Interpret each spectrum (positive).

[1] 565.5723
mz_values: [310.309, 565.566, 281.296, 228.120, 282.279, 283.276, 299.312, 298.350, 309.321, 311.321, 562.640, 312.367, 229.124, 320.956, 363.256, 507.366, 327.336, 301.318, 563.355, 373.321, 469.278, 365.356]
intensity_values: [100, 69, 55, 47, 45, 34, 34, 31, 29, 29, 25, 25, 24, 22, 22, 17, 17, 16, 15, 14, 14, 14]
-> Ion formula C36H73N2O2+; adduct and structure open. This scan alone may not settle the call. RT = 8.8 min

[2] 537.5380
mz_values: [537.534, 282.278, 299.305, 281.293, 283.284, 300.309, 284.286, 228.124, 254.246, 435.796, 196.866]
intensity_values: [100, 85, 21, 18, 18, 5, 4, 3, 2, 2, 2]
assignment: ["C34H69N2O2+ precursor", "C18H36NO+", "C18H39N2O+", "C18H37N2+", null, null, null, null, null, null, null]
-> Tentatively N-[2-(hexadecanoylamino)ethyl]hexadecanamide, CCCCCCCCCCCCCCCC(=O)NCCNC(=O)CCCCCCCCCCCCCCC or a related isomer (C34H68N2O2, [M+H]+). Class: Fatty Acyls. RT = 8.8 min.
Ranked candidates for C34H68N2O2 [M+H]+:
- N-[2-(hexadecanoylamino)ethyl]hexadecanamide, CCCCCCCCCCCCCCCC(=O)NCCNC(=O)CCCCCCCCCCCCCCC (0.66)
- not listed (0.34)

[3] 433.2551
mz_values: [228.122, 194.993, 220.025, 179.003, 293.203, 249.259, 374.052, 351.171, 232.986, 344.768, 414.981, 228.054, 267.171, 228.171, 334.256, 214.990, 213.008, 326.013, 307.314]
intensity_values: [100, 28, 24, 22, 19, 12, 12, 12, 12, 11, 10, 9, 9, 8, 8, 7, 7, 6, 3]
assignment: [null, null, null, null, null, null, null, "C12H28N2NaO8+", null, null, null, null, null, null, "C17H36NO5+", null, null, null, null]
-> Best ion formula, uncertain: C18H38N2NaO8+. Another ion of the same compound would help confirm this. RT = 8.8 min

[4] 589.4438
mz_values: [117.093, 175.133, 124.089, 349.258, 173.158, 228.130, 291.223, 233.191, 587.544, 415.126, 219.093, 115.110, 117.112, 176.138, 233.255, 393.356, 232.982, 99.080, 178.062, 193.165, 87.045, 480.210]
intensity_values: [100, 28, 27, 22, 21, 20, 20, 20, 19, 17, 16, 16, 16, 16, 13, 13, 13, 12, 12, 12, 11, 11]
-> Low-mass fragments fit 117.112 C4H13N4+, 87.045 C4H7O2+. RT = 8.9 min

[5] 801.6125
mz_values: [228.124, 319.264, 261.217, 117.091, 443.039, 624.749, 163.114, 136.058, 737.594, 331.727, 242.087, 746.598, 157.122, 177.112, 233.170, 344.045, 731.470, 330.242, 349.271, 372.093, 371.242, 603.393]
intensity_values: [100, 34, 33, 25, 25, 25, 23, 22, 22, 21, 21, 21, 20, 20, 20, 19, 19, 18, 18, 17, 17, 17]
assignment: ["C11H18NO4+", "C21H35O2+", "C13H29N2O3+", "C6H13O2+", null, null, null, null, "C43H82N2O5P+", null, null, "C42H85NO7P+", "C9H17O2+", null, null, null, null, "C21H32NO2+", null, null, null, null]
-> Best ion formula, uncertain: C44H86N2O8P+. Another ion of the same compound would help confirm this. RT = 9.0 min

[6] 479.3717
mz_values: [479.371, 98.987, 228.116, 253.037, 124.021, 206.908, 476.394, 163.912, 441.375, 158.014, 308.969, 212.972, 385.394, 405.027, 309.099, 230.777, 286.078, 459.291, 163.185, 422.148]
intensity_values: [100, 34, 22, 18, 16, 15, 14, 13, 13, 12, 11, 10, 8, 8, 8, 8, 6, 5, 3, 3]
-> Ion formula C27H52NaO5+; adduct and structure open. Another ion of the same compound would help confirm this. RT = 9.0 min

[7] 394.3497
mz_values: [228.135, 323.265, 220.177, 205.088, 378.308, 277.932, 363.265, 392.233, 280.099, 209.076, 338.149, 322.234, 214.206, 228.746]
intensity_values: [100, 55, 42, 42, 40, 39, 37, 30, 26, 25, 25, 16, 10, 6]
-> Best ion formula, uncertain: C28H44N+. This scan alone may not settle the call. RT = 9.1 min

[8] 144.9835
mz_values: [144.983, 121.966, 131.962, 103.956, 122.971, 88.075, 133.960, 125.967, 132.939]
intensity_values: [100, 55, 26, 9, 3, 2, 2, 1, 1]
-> Best ion formula, uncertain: C5H2N2NaS+. This scan alone may not settle the call. RT = 9.1 min

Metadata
Organism: Homo sapiens
Mass spectrometer: maXis
Preparation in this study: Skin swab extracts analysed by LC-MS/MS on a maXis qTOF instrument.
Material: skin swab extract
Title: skin swabs
